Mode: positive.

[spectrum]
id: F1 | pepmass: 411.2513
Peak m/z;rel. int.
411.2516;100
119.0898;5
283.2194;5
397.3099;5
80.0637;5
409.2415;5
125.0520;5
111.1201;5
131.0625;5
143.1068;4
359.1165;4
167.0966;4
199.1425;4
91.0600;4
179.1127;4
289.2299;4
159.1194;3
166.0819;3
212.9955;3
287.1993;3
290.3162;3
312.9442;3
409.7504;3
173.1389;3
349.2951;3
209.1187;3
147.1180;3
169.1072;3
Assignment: Ion formula probably C24H36NaO4+. This scan alone may not settle the call. Retention 4.0 min.

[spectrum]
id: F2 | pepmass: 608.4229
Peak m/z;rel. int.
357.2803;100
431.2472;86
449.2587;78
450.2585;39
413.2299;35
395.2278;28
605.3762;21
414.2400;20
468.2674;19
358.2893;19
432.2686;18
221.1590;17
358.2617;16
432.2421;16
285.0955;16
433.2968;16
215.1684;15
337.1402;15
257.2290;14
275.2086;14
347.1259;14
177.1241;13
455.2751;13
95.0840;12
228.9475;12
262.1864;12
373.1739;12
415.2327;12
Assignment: No formula scored well. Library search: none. Retention 4.2 min.

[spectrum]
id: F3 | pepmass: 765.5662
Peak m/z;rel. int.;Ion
357.2785;100;C24H37O2+
373.2724;42;C24H37O3+
391.2826;37;C24H39O4+
355.2621;36;C24H35O2+
358.2809;27;
356.2686;18;C24H36O2+•
337.2505;16;C24H33O+
374.2732;16;
135.1154;9;
161.1328;8;C12H17+
187.1458;7;
261.1813;7;
375.2953;7;
199.1472;6;C15H19+
159.1145;6;
338.2554;6;
147.1157;6;C11H15+
149.1335;5;
339.2667;5;C24H35O+
392.2837;5;
119.0840;5;
175.1457;5;
133.1015;4;C10H13+
209.1541;4;C13H21O2+
221.1565;4;
201.1656;4;
101.0593;4;C5H9O2+
Assignment: Ion formula probably C48H77O7+. Retention 3.8 min.

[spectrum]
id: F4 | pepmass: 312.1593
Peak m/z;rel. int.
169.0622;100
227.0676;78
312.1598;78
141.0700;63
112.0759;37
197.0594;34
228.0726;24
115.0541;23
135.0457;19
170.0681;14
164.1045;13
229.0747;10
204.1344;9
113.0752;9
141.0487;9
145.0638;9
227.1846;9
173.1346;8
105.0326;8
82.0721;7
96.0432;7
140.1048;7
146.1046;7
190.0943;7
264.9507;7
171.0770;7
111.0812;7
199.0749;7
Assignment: The ion is C19H22NO3+. This scan alone may not settle the call. Some main peaks are unassigned, so the spectrum may be mixed. Retention 4.3 min.

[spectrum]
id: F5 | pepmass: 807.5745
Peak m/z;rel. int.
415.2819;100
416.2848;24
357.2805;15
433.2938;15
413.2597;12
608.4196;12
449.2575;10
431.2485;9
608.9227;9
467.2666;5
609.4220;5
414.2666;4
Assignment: The ion is C48H80NaO8+. This scan alone may not settle the call. Retention 4.2 min.

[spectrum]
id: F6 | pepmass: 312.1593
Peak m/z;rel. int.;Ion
169.0638;100;C12H9O+
141.0692;99;C11H9+
227.0678;83;
112.0747;39;C6H10NO+
197.0581;39;C13H9O2+
312.1566;39;C19H22NO3+ precursor
131.0495;36;C9H7O+
199.0698;33;
115.0555;23;
142.0712;20;
228.0741;14;
86.0956;13;C5H12N+
104.0592;11;
161.0564;10;
164.1110;10;
138.0924;9;
84.0762;8;
149.0660;8;
226.1295;8;
181.0496;7;
229.0854;7;C14H13O3+
112.0545;6;
159.0353;6;
77.0471;6;
145.0636;6;C10H9O+
172.1267;6;
201.0935;6;
132.0506;6;
Assignment: [M+H]+ of C19H21NO3; best candidate, uncertain: Piperettine, O=C(C=CC=CC=Cc1ccc2c(c1)OCO2)N1CCCCC1. This scan alone may not settle the call. Retention 4.3 min.
Possible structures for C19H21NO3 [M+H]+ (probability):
- Piperettine, O=C(C=CC=CC=Cc1ccc2c(c1)OCO2)N1CCCCC1 (65%)
- not listed (35%)

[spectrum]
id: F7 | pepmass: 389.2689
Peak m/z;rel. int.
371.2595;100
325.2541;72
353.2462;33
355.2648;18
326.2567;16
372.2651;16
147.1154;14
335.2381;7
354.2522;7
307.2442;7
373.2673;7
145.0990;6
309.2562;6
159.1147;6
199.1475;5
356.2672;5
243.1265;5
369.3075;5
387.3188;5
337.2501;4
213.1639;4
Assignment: The ion is C24H37O4+. This scan alone may not settle the call. Retention 4.0 min.

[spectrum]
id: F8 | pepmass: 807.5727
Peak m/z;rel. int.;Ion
415.2820;100;
449.2576;57;
357.2795;56;C24H37O2+
416.2865;42;
431.2460;34;
805.5224;26;
433.2926;26;
413.2531;19;C22H37O7+
450.2498;19;
358.2831;19;
467.2644;16;C25H39O8+
414.2438;16;
434.2899;11;
432.2525;10;C25H36O6+•
149.1294;8;
434.3214;7;
121.1039;7;
339.2605;6;
247.1714;5;
357.3330;5;
161.1329;5;C12H17+
450.2923;5;
415.1678;5;
787.5319;5;
233.1598;5;
275.1998;5;C18H27O2+
411.1949;5;
429.2037;5;
Assignment: The ion is C48H80NaO8+. This scan alone may not settle the call. Retention 4.2 min.

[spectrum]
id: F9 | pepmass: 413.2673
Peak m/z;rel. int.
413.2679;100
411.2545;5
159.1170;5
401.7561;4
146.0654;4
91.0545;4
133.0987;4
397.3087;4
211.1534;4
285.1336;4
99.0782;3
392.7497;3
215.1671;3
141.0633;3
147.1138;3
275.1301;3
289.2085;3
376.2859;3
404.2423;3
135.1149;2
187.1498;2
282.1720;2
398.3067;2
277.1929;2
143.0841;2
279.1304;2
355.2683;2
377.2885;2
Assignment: Ion formula probably C24H38NaO4+. This scan alone may not settle the call. Retention 3.9 min.

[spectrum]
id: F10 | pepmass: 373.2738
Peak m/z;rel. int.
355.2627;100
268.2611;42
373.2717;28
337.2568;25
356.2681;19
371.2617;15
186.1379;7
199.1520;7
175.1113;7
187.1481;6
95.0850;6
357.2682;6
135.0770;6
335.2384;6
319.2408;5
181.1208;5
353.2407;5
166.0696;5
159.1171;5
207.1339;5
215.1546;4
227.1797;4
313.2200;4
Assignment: C24H37O3+; most likely C24H36O3 as [M+H]+. No structure assigned. Retention 4.1 min.

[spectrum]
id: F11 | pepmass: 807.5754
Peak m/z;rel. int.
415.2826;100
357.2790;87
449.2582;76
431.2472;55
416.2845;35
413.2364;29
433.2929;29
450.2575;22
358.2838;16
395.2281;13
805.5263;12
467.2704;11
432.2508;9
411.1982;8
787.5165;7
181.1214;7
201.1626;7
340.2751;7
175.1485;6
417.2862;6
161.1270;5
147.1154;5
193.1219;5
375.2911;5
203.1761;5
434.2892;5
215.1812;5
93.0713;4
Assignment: The ion is C48H80NaO8+. This scan alone may not settle the call. Retention 4.1 min.

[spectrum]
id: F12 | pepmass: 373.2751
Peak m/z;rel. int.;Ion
355.2639;100;C24H35O2+
373.2762;22;C24H37O3+ precursor
119.0861;16;C9H11+
133.1005;15;C10H13+
195.1355;14;
159.1160;14;C12H15+
227.1817;11;
160.1209;11;
132.0906;10;
247.1683;10;C16H23O2+
123.0792;10;C8H11O+
171.1201;10;
145.0999;10;C11H13+
285.2255;10;
93.0697;10;C7H9+
79.0536;9;C6H7+
95.0857;9;C7H11+
241.1950;9;C18H25+
261.1835;9;C17H25O2+
117.0769;9;
161.1338;9;
254.1993;9;
213.1630;8;C16H21+
145.0777;8;
199.1436;8;
295.2598;8;
81.0678;8;
227.1416;8;C16H19O+
Assignment: Ion formula probably C24H37O3+. Class: Steroids and steroid derivatives. Retention 4.0 min.

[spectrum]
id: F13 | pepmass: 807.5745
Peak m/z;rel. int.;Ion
415.2819;100;
416.2849;27;
433.2921;17;
608.4193;13;
357.2783;13;C24H37O2+
608.9211;12;
449.2580;9;
413.2366;7;
431.2466;7;
609.4223;5;
417.2892;4;
434.2986;4;
Assignment: The ion is C48H80NaO8+. This scan alone may not settle the call. Retention 4.2 min.

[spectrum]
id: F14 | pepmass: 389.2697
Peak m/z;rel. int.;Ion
371.2585;100;C24H35O3+
325.2531;71;C23H33O+
353.2501;29;
372.2607;20;
326.2548;13;
147.1167;10;C11H15+
335.2414;7;
115.0856;6;
389.2686;6;C24H37O4+ precursor
307.2432;5;C23H31+
355.2612;5;
354.2499;4;
145.1009;4;C11H13+
Assignment: [M+H]+ of C24H36O4; a weak lead is 3,12-Diketocholanic acid, CC(CCC(=O)O)C1CCC2C3CCC4CC(=O)CCC4(C)C3CC(=O)C12C or something close to it. Class: Steroids and steroid derivatives. Retention 4.0 min.
Possible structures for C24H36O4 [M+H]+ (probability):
- 3,12-Diketocholanic acid, CC(CCC(=O)O)C1CCC2C3CCC4CC(=O)CCC4(C)C3CC(=O)C12C (32%)
- 7,12-Dioxo-5beta-cholan-24-oic acid, CC(CCC(=O)O)C1CCC2C3C(=O)CC4CCCCC4(C)C3CC(=O)C12C (5%)
- not listed (63%)

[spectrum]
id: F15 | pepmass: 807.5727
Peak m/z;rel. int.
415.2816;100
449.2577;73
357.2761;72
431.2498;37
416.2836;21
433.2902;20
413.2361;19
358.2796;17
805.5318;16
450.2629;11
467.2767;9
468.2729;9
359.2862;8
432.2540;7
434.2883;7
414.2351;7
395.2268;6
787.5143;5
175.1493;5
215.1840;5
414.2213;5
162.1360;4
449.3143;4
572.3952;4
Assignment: The ion is C48H80NaO8+. This scan alone may not settle the call. Retention 4.2 min.

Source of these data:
Species: Homo sapiens
Acquired on: maXis
Clinical group: liver cirrhosis
Method: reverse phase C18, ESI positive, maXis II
Material: feces
Extract: methanol-water (1:1)
Study: twin study
MassIVE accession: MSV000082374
